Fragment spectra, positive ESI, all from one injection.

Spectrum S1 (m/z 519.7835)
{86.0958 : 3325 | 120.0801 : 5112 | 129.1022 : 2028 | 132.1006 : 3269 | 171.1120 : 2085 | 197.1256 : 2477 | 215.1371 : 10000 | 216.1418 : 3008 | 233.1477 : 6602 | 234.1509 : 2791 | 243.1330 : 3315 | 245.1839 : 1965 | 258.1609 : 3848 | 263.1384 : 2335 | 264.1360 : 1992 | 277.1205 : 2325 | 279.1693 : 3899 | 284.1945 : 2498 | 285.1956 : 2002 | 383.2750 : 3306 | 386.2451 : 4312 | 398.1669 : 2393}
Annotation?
By mass alone: 129.1022 C6H13N2O+, 120.0801 C8H10N+, 86.0958 C5H12N+. Often a marker: 120.0801 (phenylalanine immonium), 86.0958 (leucine or isoleucine immonium); isomers are possible. No formula scored well. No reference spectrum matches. It comes off at 4.1 min.

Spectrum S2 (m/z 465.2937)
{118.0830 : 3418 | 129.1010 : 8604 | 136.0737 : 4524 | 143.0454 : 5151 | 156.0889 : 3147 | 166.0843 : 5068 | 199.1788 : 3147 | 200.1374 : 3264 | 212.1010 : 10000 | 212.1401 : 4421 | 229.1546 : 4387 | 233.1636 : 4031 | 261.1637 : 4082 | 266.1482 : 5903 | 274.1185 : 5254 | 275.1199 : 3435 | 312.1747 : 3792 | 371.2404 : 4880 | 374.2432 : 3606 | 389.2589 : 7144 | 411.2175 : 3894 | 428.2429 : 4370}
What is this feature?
By mass alone: 143.0454 C5H7N2O3+. No formula scored well. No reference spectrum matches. It comes off at 4.2 min.

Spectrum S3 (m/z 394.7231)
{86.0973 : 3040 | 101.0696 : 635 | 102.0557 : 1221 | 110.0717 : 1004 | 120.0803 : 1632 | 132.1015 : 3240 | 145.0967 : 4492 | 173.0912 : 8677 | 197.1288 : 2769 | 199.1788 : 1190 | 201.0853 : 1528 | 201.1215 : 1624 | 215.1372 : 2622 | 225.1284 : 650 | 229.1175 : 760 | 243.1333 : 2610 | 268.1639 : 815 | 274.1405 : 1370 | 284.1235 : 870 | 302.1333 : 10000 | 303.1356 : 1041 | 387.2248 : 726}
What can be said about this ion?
By mass alone: 173.0912 C7H13N2O3+, 145.0967 C6H13N2O2+, 132.1015 C6H14NO2+, 120.0803 C8H10N+. Often a marker: 120.0803 (phenylalanine immonium); isomers are possible. No formula scored well. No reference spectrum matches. It comes off at 4.2 min.

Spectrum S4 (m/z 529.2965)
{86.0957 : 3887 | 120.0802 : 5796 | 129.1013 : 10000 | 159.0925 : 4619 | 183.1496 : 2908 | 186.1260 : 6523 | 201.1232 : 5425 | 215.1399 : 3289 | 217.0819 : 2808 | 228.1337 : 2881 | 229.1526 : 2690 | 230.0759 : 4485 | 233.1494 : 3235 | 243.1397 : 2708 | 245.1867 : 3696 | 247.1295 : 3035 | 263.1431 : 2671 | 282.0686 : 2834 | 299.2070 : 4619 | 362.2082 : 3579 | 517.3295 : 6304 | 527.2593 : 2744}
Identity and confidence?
By mass alone: 120.0802 C8H10N+, 86.0957 C5H12N+. Often a marker: 120.0802 (phenylalanine immonium), 86.0957 (leucine or isoleucine immonium); isomers are possible. No formula scored well. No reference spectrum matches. It comes off at 4.2 min.

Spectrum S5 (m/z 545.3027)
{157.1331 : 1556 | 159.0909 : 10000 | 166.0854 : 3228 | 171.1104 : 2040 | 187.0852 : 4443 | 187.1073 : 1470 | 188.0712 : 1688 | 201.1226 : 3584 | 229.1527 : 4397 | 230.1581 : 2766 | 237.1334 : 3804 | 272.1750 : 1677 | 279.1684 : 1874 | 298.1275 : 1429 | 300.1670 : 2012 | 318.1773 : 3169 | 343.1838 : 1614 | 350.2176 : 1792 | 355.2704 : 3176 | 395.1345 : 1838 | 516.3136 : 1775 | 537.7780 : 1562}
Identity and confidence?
By mass alone: 157.1331 C8H17N2O+. No formula scored well. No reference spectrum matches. It comes off at 4.2 min.

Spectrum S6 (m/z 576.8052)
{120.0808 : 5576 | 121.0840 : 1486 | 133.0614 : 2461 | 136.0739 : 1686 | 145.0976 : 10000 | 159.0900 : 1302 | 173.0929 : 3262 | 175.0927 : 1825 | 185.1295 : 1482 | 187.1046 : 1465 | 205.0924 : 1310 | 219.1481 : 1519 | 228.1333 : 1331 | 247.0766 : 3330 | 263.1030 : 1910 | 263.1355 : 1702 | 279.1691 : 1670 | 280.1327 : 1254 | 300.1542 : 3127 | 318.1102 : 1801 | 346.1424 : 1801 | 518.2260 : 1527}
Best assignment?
By mass alone: 120.0808 C8H10N+. Often a marker: 120.0808 (phenylalanine immonium); isomers are possible. No formula scored well. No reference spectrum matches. It comes off at 4.2 min.

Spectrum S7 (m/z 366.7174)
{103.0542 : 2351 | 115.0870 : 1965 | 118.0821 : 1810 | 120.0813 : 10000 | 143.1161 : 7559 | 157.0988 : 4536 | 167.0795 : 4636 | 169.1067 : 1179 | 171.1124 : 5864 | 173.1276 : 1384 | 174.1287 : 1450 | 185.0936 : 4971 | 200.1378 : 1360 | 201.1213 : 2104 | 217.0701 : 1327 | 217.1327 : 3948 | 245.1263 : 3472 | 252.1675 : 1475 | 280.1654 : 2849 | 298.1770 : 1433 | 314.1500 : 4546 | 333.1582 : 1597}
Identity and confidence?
By mass alone: 103.0542 C8H7+. No formula scored well. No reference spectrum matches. It comes off at 4.2 min.

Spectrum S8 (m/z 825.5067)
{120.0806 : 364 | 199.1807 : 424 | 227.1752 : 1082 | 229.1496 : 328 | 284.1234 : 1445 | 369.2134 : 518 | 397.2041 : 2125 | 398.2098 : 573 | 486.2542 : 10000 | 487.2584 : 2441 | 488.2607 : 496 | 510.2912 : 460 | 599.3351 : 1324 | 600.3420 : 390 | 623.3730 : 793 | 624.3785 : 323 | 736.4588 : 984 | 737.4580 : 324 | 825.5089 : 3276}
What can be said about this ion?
Tentative composition C39H69N8O11+. It comes off at 4.3 min.
Fragment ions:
825.5089 = C39H69N8O11+ (precursor)
736.4588 = C36H62N7O9+
599.3351 = C22H47N8O11+
486.2542 = C21H36N5O8+
397.2041 = C13H29N6O8+
284.1234 = C12H18N3O5+
227.1752 = C12H23N2O2+
199.1807 = C11H23N2O+

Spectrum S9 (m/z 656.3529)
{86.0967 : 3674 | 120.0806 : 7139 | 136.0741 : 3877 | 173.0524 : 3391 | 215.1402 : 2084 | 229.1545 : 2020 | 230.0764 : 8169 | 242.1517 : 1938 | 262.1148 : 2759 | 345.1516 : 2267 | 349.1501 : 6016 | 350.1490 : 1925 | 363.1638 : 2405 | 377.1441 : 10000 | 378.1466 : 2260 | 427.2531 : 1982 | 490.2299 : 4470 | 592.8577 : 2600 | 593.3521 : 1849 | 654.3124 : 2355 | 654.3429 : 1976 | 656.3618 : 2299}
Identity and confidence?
By mass alone: 120.0806 C8H10N+, 86.0967 C5H12N+. Often a marker: 120.0806 (phenylalanine immonium), 86.0967 (leucine or isoleucine immonium); isomers are possible. No formula scored well. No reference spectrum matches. It comes off at 4.3 min.

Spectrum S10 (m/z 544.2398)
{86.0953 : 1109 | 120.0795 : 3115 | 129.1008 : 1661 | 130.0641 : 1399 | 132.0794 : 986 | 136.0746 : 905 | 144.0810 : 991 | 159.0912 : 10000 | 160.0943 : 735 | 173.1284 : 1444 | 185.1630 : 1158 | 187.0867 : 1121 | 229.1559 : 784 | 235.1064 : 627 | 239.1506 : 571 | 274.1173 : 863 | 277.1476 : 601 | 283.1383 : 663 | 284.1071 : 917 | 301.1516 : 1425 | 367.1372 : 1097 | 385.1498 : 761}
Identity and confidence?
Tentative composition C26H34N5O8+. It comes off at 4.3 min.
Fragment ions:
385.1498 = C19H21N4O5+
367.1372 = C18H23O8+
301.1516 = C14H23NO6+•
284.1071 = C20H14NO+
283.1383 = C11H23O8+
274.1173 = C14H16N3O3+
239.1506 = C11H19N4O2+
187.0867 = C11H11N2O+
173.1284 = C8H17N2O2+
159.0912 = C10H11N2+
144.0810 = C10H10N+
136.0746 = C8H10NO+
130.0641 = C9H8N+
86.0953 = C5H12N+

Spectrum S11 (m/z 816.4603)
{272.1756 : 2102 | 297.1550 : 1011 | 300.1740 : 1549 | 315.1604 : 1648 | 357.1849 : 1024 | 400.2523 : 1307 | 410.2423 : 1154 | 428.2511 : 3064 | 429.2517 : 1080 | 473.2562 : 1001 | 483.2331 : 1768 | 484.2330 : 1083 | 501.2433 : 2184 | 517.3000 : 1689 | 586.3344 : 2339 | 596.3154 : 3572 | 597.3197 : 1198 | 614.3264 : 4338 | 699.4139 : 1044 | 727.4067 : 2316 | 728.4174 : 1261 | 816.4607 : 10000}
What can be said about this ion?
Tentative composition C39H62N9O10+. It comes off at 4.3 min.
Fragment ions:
816.4607 = C39H62N9O10+ (precursor)
699.4139 = C32H57N7O10+•
484.2330 = C27H34NO7+
473.2562 = C16H37N6O10+
410.2423 = C24H32N3O3+
357.1849 = C25H25O2+
315.1604 = C20H19N4+
272.1756 = C16H22N3O+

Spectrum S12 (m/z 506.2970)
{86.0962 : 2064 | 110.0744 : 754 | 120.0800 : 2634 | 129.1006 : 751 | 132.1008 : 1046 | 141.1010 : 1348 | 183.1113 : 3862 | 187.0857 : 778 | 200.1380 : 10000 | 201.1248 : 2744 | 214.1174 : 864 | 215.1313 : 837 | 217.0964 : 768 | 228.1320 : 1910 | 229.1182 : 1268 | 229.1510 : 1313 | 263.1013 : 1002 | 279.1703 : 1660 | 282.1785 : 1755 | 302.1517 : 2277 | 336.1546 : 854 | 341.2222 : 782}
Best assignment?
C25H40N5O6+; most likely C25H39N5O6 as [M+H]+. No structure assigned. It comes off at 4.3 min.
Fragment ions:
341.2222 = C21H29N2O2+
336.1546 = C16H22N3O5+
302.1517 = C18H22O4+•
279.1703 = C15H23N2O3+
263.1013 = C13H15N2O4+
229.1182 = C10H17N2O4+
217.0964 = C12H13N2O2+
214.1174 = C9H16N3O3+
201.1248 = C12H15N3+•
187.0857 = C11H11N2O+
183.1113 = C7H13N5O+•
120.0800 = C8H10N+
86.0962 = C5H12N+

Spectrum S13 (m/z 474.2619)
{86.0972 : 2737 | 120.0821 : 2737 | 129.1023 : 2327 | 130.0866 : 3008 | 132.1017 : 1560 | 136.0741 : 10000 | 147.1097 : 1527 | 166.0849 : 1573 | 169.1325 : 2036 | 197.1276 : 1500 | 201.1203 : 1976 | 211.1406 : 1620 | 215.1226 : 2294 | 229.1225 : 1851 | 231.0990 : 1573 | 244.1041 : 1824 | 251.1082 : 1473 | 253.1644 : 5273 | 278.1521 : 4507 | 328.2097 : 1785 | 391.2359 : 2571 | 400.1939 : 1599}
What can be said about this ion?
By mass alone: 132.1017 C6H14NO2+, 130.0866 C6H12NO2+, 129.1023 C6H13N2O+. No formula scored well. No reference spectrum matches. It comes off at 4.3 min.

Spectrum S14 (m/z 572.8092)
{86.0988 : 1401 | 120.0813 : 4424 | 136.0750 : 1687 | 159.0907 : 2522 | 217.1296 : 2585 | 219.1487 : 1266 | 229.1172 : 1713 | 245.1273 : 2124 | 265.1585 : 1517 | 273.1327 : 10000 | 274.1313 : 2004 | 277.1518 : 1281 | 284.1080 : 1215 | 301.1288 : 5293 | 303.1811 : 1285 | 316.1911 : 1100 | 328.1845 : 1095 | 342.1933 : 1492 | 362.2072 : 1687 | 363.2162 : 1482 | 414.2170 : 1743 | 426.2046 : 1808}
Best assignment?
By mass alone: 136.0750 C8H10NO+. Often a marker: 136.0750 (tyrosine immonium); isomers are possible. No formula scored well. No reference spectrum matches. It comes off at 4.3 min.

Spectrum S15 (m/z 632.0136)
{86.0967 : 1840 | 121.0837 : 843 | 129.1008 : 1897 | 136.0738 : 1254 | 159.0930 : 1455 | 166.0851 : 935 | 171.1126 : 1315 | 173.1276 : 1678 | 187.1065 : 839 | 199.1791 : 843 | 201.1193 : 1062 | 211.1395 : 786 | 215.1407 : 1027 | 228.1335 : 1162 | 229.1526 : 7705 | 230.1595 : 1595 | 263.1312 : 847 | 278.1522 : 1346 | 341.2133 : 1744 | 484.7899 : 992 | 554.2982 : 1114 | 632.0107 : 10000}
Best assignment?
By mass alone: 171.1126 C8H15N2O2+, 86.0967 C5H12N+. Often a marker: 86.0967 (leucine or isoleucine immonium); isomers are possible. No formula scored well. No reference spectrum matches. It comes off at 4.3 min.

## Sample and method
Sample origin: Homo sapiens
MS platform: maXis
Preparation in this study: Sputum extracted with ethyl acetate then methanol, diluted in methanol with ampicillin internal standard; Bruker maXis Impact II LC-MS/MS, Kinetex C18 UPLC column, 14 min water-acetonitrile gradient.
Extract: ethyl acetate and methanol
Clinical group: cystic fibrosis
Method: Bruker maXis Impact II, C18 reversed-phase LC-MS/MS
Material: sputum
Project: Longitudinal CF Sputum Samples
